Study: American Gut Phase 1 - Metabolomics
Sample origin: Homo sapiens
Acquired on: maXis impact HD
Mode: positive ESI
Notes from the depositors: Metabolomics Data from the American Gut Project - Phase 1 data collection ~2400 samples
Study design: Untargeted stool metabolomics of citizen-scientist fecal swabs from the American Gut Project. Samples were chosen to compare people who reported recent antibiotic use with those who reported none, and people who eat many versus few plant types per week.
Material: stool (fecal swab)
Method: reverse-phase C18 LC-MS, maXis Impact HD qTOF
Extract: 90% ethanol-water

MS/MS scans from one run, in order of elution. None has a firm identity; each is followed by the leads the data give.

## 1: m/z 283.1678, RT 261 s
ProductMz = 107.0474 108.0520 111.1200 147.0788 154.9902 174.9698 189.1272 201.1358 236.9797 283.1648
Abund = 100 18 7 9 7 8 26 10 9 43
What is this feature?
Tentative composition C19H23O2+. This scan alone may not settle the call. Some main peaks are unassigned, so the spectrum may be mixed.

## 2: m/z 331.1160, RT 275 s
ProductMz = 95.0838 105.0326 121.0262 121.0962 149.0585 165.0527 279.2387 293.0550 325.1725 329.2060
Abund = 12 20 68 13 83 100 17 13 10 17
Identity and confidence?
Composition C18H19O6+; not identified further. This scan alone may not settle the call. Some main peaks are unassigned, so the spectrum may be mixed.

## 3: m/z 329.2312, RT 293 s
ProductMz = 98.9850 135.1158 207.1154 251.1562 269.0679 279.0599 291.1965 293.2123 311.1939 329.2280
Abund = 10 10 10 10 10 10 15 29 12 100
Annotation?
Small ions: 135.1158 C10H15+.

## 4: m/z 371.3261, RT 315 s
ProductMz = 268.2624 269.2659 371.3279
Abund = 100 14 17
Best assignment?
Composition C21H43N2O3+; not identified further. This scan alone may not settle the call. Confidence 0.94.
Peaks: 371.3279 = C21H43N2O3+ precursor | 268.2624 = C17H34NO+

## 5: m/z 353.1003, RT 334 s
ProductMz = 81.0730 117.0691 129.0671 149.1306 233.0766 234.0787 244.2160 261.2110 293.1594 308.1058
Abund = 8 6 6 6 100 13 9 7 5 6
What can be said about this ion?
C18H18NaO6+; most likely C18H18O6 as [M+Na]+. No structure assigned. This scan alone may not settle the call. Confidence 0.71.
Peaks: 233.0766 = C11H14NaO4+ | 117.0691 = C9H9+
Possible structures for C18H18O6 [M+Na]+ (probability): O=C(OCCOCCOC(=O)c1ccccc1O)c1ccccc1 (in silico) (14%) | none of these (86%)

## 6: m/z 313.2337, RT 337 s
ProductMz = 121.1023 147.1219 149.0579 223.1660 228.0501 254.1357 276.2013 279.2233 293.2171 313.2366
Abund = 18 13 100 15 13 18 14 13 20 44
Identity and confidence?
Unassigned.

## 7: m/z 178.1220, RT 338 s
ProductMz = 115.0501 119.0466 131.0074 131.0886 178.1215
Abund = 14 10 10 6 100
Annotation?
Composition C11H16NO+; not identified further. This scan alone may not settle the call.

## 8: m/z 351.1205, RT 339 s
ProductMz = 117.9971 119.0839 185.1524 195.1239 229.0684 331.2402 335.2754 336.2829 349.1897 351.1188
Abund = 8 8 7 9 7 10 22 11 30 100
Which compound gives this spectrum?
Tentative composition C19H20NaO5+. This ion alone may not settle the call.

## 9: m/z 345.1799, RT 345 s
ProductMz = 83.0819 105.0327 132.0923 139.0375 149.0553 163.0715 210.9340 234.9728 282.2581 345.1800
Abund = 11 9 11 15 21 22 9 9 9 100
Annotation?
Tentative composition C15H31NaO5P+. This ion alone may not settle the call.

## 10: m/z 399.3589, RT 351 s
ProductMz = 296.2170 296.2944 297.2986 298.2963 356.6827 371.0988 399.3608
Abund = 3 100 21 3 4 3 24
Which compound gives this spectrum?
C23H47N2O3+; most likely C23H46N2O3 as [M+H]+. No structure assigned. This scan alone may not settle the call. Confidence 0.89.
Peaks: 399.3608 = C23H47N2O3+ precursor | 296.2944 = C19H38NO+
Possible structures for C23H46N2O3 [M+H]+ (probability): pendecamaine, CCCCCCCCCCCCCCCC(=O)NCCC[N+](C)(C)CC(=O)[O-] (37%) | none of these (63%)

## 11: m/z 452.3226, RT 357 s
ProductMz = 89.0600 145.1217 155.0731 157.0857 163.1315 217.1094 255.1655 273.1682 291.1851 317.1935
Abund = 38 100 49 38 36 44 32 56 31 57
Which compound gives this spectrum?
Tentative composition C22H46NO8+.

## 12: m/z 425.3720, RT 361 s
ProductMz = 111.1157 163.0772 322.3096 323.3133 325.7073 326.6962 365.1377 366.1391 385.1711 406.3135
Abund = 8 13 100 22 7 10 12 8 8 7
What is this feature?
Small ions: 111.1157 C8H15+.

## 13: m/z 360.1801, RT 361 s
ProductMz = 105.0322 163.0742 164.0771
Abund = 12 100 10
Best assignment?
Tentatively Di(propylene glycol) dibenzoate, CC(COCC(C)OC(=O)c1ccccc1)OC(=O)c1ccccc1 (C20H22O5, [M+NH4]+). Class: Benzene and substituted derivatives. Confidence 0.63.
Peaks: 163.0742 = C10H11O2+
Possible structures for C20H22O5 [M+NH4]+ (probability): Di(propylene glycol) dibenzoate, CC(COCC(C)OC(=O)c1ccccc1)OC(=O)c1ccccc1 (63%) | 2-(2-benzoyloxypropoxy)propyl benzoate, CC(COC(=O)c1ccccc1)OCC(C)OC(=O)c1ccccc1 (14%) | 2-(1-benzoyloxypropan-2-yloxy)propyl benzoate, CC(COC(=O)c1ccccc1)OC(C)COC(=O)c1ccccc1 (6%) | 3-(3-benzoyloxypropoxy)propyl benzoate, O=C(OCCCOCCCOC(=O)c1ccccc1)c1ccccc1 (4%) | none of these (13%)

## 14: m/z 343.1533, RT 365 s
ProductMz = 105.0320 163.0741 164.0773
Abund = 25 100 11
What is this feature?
Tentatively Di(propylene glycol) dibenzoate, CC(COCC(C)OC(=O)c1ccccc1)OC(=O)c1ccccc1 (C20H22O5, [M+H]+). Class: Benzene and substituted derivatives. Confidence 0.61.
Peaks: 163.0741 = C10H11O2+
Possible structures for C20H22O5 [M+H]+ (probability): Di(propylene glycol) dibenzoate, CC(COCC(C)OC(=O)c1ccccc1)OC(=O)c1ccccc1 (61%) | 2-(2-benzoyloxypropoxy)propyl benzoate, CC(COC(=O)c1ccccc1)OCC(C)OC(=O)c1ccccc1 (11%) | 3-(3-benzoyloxypropoxy)propyl benzoate, O=C(OCCCOCCCOC(=O)c1ccccc1)c1ccccc1 (10%) | 2-(1-benzoyloxypropan-2-yloxy)propyl benzoate, CC(COC(=O)c1ccccc1)OC(C)COC(=O)c1ccccc1 (9%) | none of these (9%)

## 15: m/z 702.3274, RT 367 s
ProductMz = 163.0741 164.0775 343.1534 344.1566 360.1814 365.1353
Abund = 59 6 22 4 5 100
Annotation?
Composition C40H48NO10+; not identified further. This ion alone may not settle the call.

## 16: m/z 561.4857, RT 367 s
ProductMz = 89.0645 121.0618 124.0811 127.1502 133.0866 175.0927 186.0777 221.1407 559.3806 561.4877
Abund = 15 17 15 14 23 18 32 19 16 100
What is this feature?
Small ions: 133.0866 C6H13O3+. Often a marker: 133.0866 (polyethylene glycol unit); isomers are possible.

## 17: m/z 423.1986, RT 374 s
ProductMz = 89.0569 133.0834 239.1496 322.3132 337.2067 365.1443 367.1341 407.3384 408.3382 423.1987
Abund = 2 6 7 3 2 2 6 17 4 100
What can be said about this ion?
Tentative composition C20H32NaO8+.

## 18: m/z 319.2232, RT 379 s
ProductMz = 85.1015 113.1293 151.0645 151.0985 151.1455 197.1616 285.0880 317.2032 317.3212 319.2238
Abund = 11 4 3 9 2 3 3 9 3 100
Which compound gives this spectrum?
Composition C18H32NaO3+; not identified further. This ion alone may not settle the call.

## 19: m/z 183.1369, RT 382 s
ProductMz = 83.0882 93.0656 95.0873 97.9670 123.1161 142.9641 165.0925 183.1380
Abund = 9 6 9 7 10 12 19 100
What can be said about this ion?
Tentative composition C11H19O2+. This scan alone may not settle the call.

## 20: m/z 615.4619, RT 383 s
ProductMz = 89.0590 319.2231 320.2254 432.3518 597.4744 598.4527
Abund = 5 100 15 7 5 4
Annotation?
Composition C36H64NaO6+; not identified further. This scan alone may not settle the call. Confidence 0.94.
Peaks: 319.2231 = C18H32NaO3+

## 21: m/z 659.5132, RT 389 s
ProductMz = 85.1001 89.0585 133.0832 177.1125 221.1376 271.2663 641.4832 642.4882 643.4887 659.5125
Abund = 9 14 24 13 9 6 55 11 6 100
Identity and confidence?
Small ions: 89.0585 C4H9O2+, 85.1001 C6H13+. Often a marker: 89.0585 (polyethylene glycol unit); isomers are possible.

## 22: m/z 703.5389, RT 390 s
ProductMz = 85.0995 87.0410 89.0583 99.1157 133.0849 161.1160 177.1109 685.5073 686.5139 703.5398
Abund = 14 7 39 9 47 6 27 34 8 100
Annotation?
Losses from the precursor: NH3 to 686.5139. Small ions: 99.1157 C7H15+.

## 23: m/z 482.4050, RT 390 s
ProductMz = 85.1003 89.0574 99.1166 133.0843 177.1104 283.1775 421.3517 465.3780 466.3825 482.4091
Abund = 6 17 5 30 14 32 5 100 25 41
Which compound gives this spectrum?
Losses from the precursor: NH3 to 465.3780. Small ions: 99.1166 C7H15+, 85.1003 C6H13+.

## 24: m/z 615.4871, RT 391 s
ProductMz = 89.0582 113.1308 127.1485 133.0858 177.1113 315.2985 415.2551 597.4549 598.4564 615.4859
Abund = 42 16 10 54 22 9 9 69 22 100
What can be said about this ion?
Small ions: 133.0858 C6H13O3+, 127.1485 C9H19+. Often a marker: 133.0858 (polyethylene glycol unit); isomers are possible.

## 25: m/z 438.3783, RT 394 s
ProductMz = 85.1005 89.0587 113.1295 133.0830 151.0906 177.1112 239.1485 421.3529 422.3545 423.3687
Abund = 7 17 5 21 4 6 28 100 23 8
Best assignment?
Tentative composition C23H52NO6+. This scan alone may not settle the call. Confidence 0.66.
Peaks: 421.3529 = C23H49O6+ (NH3 lost) | 239.1485 = C10H23O6+ | 85.1005 = C6H13+
Possible structures for C23H48O6 [M+NH4]+ (probability): 2-[2-[2-[2-(2-tridecoxyethoxy)ethoxy]ethoxy]ethoxy]ethanol, CCCCCCCCCCCCCOCCOCCOCCOCCOCCO (27%) | none of these (73%)

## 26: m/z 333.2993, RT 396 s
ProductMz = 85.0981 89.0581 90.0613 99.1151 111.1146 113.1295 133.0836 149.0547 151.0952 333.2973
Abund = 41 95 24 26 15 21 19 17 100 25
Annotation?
Tentative composition C19H41O4+. This scan alone may not settle the call. Some main peaks are unassigned, so the spectrum may be mixed.

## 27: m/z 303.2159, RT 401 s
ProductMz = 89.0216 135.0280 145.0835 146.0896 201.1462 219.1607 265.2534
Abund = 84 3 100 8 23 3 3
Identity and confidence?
Tentative composition C16H31O5+. This scan alone may not settle the call. Some main peaks are unassigned, so the spectrum may be mixed.

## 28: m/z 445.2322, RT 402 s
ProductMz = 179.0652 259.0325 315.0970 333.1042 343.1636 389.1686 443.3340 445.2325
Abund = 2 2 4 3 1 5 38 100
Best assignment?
Composition C20H39NaO7P+; not identified further. This ion alone may not settle the call.

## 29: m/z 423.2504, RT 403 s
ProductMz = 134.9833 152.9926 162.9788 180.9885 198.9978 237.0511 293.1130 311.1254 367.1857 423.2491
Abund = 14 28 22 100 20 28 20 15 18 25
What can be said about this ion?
Likely dibutyl 2-dibutoxyphosphorylbutanedioate, CCCCOC(=O)CC(C(=O)OCCCC)P(=O)(OCCCC)OCCCC (C20H39O7P, [M+H]+). Confidence 0.76.
Peaks: 423.2491 = C20H40O7P+ precursor | 367.1857 = C16H32O7P+ (C4H8 lost) | 311.1254 = C12H24O7P+ | 293.1130 = C12H22O6P+ | 237.0511 = C8H14O6P+ | 180.9885 = C4H6O6P+ | 162.9788 = C4H4O5P+ | 134.9833 = C3H4O4P+
Possible structures for C20H39O7P [M+H]+ (probability): dibutyl 2-dibutoxyphosphorylbutanedioate, CCCCOC(=O)CC(C(=O)OCCCC)P(=O)(OCCCC)OCCCC (76%) | none of these (24%)

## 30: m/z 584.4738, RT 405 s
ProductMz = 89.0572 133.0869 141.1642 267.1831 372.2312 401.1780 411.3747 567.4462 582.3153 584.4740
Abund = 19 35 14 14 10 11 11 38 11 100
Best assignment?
Tentative composition C30H66NO9+.

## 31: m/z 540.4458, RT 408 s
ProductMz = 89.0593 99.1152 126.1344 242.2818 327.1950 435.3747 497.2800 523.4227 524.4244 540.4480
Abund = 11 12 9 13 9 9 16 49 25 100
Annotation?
Tentative composition C28H62NO8+. This scan alone may not settle the call.

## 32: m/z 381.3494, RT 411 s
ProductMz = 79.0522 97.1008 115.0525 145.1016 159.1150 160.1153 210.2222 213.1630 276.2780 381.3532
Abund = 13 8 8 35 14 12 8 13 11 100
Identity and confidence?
Small ions: 145.1016 C11H13+, 97.1008 C7H13+.

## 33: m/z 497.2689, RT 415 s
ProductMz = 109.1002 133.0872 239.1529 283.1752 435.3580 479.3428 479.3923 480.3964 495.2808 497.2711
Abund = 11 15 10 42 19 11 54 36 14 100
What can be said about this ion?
Small ions: 109.1002 C8H13+.

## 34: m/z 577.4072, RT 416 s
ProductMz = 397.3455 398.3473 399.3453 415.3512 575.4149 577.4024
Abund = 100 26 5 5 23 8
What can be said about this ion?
Tentative composition C34H57O7+. This scan alone may not settle the call. Confidence 0.79.
Peaks: 577.4024 = C34H57O7+ precursor | 399.3453 = C24H47O4+ | 397.3455 = C28H45O+
